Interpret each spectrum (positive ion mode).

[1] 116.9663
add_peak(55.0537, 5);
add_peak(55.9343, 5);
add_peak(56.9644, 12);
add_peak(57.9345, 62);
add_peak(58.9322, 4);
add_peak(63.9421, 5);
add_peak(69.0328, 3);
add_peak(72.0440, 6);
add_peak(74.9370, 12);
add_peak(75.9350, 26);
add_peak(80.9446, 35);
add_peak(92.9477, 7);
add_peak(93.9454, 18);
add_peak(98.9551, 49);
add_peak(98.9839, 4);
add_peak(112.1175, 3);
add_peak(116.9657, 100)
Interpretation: Reads as inorganic or metal-containing ion. RT = 1.6 min

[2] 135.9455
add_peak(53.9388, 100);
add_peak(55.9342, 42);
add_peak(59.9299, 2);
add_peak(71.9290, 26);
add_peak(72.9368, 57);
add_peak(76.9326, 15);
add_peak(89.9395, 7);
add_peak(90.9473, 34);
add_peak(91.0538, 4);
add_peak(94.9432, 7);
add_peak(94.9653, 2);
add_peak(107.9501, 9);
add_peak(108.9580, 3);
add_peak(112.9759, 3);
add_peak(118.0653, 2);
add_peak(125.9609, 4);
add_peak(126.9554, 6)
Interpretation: Reads as inorganic or metal-containing ion. RT = 1.7 min

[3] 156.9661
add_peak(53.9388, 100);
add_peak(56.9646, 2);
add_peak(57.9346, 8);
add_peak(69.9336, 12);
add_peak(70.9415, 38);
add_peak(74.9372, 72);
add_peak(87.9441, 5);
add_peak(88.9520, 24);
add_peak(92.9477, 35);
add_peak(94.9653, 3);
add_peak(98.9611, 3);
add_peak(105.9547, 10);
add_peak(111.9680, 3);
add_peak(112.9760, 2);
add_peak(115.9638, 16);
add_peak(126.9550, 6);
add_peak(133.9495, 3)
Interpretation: Reads as inorganic or metal-containing ion. RT = 1.8 min

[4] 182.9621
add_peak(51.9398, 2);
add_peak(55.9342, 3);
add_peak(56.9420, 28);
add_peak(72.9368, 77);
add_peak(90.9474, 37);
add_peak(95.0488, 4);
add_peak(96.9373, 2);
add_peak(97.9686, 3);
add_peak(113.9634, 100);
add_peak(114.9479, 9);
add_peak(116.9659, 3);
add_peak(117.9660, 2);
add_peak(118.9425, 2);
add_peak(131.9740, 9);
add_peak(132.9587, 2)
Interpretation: Reads as inorganic or metal-containing ion. RT = 1.8 min

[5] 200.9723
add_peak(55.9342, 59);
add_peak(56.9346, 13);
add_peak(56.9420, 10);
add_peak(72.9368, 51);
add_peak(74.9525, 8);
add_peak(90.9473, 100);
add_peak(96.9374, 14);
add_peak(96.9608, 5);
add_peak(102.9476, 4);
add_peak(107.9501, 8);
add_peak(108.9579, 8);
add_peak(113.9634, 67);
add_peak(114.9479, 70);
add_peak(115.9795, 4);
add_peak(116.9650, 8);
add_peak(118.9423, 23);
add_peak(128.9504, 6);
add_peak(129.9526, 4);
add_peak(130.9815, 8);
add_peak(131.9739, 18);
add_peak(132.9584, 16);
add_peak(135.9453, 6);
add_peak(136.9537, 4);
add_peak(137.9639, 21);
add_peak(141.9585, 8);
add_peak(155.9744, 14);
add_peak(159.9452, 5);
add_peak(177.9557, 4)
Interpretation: Reads as inorganic or metal-containing ion. RT = 1.8 min

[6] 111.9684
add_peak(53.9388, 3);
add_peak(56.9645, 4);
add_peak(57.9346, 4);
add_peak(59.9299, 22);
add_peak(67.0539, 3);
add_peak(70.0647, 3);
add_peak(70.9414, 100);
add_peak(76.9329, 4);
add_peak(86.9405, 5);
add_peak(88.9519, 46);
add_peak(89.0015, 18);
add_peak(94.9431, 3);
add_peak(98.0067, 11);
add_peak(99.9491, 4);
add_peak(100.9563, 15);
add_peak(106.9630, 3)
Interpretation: Reads as inorganic or metal-containing ion. RT = 1.9 min

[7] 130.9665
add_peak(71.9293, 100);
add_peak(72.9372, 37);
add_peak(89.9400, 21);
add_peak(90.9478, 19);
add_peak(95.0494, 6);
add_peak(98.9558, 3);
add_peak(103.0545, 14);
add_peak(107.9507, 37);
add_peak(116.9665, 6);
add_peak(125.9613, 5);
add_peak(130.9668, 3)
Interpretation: Reads as inorganic or metal-containing ion. RT = 1.9 min

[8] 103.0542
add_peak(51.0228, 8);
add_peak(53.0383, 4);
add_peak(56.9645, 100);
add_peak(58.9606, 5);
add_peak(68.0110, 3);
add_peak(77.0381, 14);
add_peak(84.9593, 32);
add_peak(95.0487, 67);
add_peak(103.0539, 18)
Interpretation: The ion is C8H7+. Another ion of the same compound would help confirm this. Much of the strong signal is not assigned to this ion. RT = 2.0 min

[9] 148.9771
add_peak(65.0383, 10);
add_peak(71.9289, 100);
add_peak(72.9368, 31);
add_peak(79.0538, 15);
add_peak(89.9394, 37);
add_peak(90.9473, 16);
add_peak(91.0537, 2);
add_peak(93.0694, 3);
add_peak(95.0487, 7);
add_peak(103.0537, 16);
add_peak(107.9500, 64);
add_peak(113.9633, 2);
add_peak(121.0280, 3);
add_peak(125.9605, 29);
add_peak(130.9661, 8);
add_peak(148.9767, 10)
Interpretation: Reads as inorganic or metal-containing ion. RT = 2.0 min

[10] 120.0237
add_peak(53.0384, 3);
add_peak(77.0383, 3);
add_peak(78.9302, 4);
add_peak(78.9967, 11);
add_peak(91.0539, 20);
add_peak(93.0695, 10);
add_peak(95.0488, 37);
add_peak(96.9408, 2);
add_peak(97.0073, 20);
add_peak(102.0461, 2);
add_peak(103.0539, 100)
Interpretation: Formula: undetermined. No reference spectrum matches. RT = 2.0 min

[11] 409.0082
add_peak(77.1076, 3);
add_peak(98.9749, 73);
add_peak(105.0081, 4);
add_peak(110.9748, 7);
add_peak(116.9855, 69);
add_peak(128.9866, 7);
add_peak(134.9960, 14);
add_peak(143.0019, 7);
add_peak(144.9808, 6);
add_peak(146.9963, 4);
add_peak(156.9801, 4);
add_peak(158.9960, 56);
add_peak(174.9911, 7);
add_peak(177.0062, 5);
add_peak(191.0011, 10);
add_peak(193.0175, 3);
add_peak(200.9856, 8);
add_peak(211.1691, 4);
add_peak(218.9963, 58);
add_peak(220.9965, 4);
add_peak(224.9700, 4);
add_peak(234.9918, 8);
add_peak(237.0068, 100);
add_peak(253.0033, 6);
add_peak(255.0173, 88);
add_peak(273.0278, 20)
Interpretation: Probably not a sample metabolite as such: calcium adduct ion, CaC15H13O11+. RT = 2.0 min

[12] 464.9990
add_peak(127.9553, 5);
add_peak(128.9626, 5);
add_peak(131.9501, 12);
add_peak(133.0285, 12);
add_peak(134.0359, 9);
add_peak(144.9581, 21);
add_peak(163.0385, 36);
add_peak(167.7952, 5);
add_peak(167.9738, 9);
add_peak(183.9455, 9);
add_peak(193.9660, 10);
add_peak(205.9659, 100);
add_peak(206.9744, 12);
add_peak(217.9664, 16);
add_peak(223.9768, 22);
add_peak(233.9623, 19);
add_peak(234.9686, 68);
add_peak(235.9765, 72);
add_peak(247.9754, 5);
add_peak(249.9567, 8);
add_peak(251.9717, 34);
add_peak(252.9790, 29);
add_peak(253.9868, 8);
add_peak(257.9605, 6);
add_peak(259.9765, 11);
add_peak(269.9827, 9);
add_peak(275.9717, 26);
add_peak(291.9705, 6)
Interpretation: Reads as inorganic or metal-containing ion. RT = 2.0 min

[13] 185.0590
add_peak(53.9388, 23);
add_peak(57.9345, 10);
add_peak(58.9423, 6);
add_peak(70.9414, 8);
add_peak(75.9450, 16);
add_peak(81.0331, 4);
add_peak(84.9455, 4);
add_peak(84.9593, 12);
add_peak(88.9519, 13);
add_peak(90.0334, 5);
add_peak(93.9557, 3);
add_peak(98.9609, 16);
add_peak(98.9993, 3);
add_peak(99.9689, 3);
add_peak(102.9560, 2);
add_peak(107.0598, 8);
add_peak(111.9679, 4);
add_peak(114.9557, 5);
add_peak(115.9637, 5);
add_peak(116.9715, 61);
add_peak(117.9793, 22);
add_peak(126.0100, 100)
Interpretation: Small ions: 107.0598 C6H7N2+, 90.0334 C6H4N+. Formula: undetermined. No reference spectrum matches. RT = 2.0 min

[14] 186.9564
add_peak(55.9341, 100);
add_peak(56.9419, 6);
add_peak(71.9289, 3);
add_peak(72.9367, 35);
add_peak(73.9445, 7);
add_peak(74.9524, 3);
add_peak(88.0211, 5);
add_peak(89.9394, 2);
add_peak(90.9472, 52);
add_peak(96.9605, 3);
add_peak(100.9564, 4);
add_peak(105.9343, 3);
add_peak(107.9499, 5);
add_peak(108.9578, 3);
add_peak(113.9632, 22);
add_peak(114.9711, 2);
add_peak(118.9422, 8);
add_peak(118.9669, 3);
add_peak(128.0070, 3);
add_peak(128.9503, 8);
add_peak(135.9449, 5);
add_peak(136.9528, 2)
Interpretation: Reads as inorganic or metal-containing ion. RT = 2.0 min

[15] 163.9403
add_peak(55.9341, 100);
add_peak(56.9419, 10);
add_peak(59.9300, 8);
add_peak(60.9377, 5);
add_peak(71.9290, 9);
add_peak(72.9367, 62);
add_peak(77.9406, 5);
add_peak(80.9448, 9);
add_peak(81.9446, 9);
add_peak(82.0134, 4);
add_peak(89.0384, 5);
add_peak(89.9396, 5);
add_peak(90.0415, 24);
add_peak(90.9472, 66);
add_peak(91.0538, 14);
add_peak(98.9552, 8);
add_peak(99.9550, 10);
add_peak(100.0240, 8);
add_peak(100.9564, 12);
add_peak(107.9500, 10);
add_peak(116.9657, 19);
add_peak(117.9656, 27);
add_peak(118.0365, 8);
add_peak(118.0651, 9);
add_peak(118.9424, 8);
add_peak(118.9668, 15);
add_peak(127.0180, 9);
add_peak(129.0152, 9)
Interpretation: Reads as inorganic or metal-containing ion. RT = 2.0 min

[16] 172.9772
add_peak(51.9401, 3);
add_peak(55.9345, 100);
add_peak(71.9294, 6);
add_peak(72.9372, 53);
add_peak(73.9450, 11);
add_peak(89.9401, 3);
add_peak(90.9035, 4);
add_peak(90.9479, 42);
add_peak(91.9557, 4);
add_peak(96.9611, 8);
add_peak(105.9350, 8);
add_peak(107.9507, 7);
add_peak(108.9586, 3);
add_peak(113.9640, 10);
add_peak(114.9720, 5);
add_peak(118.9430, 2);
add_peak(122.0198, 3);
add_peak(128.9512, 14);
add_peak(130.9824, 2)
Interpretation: Reads as inorganic or metal-containing ion. RT = 2.0 min

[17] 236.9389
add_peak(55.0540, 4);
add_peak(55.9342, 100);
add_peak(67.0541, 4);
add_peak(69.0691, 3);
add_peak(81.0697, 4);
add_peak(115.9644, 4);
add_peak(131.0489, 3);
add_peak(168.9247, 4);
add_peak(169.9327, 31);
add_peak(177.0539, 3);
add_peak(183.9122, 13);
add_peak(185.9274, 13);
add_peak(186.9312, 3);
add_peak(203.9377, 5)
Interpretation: Reads as inorganic or metal-containing ion. RT = 2.0 min

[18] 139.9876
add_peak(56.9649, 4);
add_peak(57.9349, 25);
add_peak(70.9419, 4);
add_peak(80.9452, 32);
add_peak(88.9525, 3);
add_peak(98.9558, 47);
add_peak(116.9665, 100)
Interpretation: Reads as inorganic or metal-containing ion. RT = 2.1 min

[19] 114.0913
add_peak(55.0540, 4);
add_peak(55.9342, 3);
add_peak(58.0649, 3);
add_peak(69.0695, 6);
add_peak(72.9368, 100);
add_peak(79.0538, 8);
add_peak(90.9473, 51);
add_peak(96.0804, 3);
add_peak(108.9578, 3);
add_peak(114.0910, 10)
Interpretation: Best ion formula, uncertain: C6H12NO+. Much of the strong signal is not assigned to this ion. RT = 2.1 min

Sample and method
Source: Piper arboreum
Preparation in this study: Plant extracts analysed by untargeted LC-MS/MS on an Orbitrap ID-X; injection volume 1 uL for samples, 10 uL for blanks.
Method: Orbitrap ID-X, LC-MS/MS
Title: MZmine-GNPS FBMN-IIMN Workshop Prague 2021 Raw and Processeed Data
